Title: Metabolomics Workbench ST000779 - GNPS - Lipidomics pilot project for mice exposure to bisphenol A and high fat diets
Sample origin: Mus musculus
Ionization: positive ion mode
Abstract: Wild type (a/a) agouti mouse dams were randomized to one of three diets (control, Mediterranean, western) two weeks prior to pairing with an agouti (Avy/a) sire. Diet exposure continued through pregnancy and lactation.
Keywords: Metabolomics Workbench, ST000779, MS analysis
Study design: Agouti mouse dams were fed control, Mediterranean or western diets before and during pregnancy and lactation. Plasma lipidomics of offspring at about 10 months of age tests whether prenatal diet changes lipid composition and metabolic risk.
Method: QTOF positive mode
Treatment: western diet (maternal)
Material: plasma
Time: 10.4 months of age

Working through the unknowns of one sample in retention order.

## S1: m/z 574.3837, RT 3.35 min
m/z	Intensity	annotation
195.035	0.02
341.307	0.13	C21H41O3+
369.338	0.03	C23H45O3+
415.343	0.25
427.311	0.04
444.333	0.05
444.377	0.06
515.311	0.40	C25H49NaO7P+ (loss of C3H9N)
557.454	0.03
574.386	1.00	C28H58NNaO7P+ precursor
Annotation: Tentatively the lipid LPC 20:0 or its isomer PC O-20:0 (C28H58NO7P, [M+Na]+). Confidence 0.58.

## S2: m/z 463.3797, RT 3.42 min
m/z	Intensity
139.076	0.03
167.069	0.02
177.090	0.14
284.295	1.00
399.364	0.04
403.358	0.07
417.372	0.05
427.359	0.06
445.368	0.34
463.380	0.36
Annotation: Ion formula C29H51O4+; adduct and structure open. A better scan would help confirm this. Some main peaks are unassigned, so the spectrum may be mixed.

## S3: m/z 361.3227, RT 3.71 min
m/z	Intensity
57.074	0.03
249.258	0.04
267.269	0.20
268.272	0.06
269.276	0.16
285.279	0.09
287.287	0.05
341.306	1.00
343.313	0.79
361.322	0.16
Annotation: Tentatively the lipid MG 18:0 (C21H42O4, [M+H]+). The selected precursor is its M+2 isotope peak. Confidence 0.70.

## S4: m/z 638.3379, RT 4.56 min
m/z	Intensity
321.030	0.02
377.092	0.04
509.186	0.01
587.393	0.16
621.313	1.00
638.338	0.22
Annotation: Candidate ion formulas, none certain: C29H52NO14+ 0.57. If right, neutral C29H48O14, [M+NH4]+. Losses from the precursor: NH3 to 621.313.

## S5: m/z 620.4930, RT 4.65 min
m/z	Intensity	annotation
217.019	0.05
295.303	0.04	C20H39O+
334.242	0.21	C17H36NO3S+
352.253	0.27	C17H38NO4S+
369.338	0.27	C23H45O3+
387.348	0.14	C23H47O4+
584.471	0.06	C34H66NO4S+ (loss of 2 H2O)
602.483	0.22	C34H68NO5S+ (loss of H2O)
603.367	0.06
620.493	1.00	C34H70NO6S+ precursor
Annotation: Ion formula probably C34H70NO6S+. Confidence 0.56.
Chance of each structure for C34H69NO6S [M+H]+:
- Sulfobacin A, CC(C)CCCCCCCCCCCC(O)CC(=O)NC(CS(=O)(=O)O)C(O)CCCCCCCCCCCC(C)C: 32%
- CCCCCCCCCCCCCCCC(O)C(=O)NC(CS(=O)(=O)O)C(O)CCCCCCCCCCCCCC: 10%
- not listed: 58%

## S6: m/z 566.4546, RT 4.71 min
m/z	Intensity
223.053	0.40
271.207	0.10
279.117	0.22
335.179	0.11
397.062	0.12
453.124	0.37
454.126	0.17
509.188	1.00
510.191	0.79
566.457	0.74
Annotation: Ion formula probably C30H65NO6P+.

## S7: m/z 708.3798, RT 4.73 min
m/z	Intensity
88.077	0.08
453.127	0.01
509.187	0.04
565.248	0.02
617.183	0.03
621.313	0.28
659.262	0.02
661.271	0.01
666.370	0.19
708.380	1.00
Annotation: Candidate ion formulas, none certain: C33H58NO15+ 0.19. Losses from the precursor: C2H2O to 666.370.

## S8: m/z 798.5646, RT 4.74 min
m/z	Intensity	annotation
184.074	0.46	C5H15NO4P+
565.250	0.03
617.194	0.04
621.313	0.21
666.372	0.10
708.380	1.00
731.389	0.04
758.570	0.70
780.555	0.44	C44H79NO8P+ (loss of H2O)
798.565	0.74	C44H81NO9P+ precursor
Annotation: Ion formula probably C44H81NO9P+. Confidence 0.73.

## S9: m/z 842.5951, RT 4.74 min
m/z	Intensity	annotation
184.074	0.23	C5H15NO4P+
621.315	0.04
666.370	0.02
708.381	0.19
742.506	0.03	C40H73NO9P+
758.573	0.11	C42H81NO8P+ (loss of C4H4O2)
780.555	0.17	C44H79NO8P+ (loss of C2H6O2)
798.569	0.21	C44H81NO9P+ (loss of C2H4O)
824.585	0.05	C46H83NO9P+ (loss of H2O)
842.594	1.00	C46H85NO10P+ precursor
Annotation: Ion formula probably C46H85NO10P+. Confidence 0.55.

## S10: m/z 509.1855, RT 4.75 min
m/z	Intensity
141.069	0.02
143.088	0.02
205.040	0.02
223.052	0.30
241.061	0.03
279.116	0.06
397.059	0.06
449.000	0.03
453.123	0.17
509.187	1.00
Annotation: Likely metal adduct ion. Confidence 0.66.

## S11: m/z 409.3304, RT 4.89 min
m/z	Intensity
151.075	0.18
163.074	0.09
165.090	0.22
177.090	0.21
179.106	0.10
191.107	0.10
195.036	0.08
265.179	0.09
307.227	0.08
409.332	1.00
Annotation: No confident match or formula.

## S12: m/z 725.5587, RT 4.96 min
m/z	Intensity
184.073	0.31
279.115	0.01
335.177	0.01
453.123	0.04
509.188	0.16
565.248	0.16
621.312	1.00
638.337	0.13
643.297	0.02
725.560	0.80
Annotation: Ion formula probably C41H78N2O6P+. Some main peaks are unassigned, so the spectrum may be mixed.

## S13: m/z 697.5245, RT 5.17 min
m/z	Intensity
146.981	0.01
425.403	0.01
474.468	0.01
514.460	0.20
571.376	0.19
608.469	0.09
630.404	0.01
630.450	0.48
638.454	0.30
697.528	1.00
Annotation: Ion formula C37H75N2NaO6P+; adduct and structure open.

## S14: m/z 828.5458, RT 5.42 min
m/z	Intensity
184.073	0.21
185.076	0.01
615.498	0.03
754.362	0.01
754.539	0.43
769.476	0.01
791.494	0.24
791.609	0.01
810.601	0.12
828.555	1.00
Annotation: Ion formula probably C46H78NNaO8P+. The selected precursor is its M+2 isotope peak.

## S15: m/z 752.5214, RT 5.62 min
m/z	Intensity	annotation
146.982	0.01	C2H5NaO4P+
184.074	0.05
195.037	0.03
547.474	0.02
569.455	0.09
693.448	0.11	C37H67NaO8P+ (loss of C3H9N)
732.545	0.10
745.361	0.05
745.561	0.01
752.524	1.00	C40H76NNaO8P+ precursor
Annotation: Ion formula probably C40H76NNaO8P+. Likely class: Glycerophospholipids. Confidence 0.65.
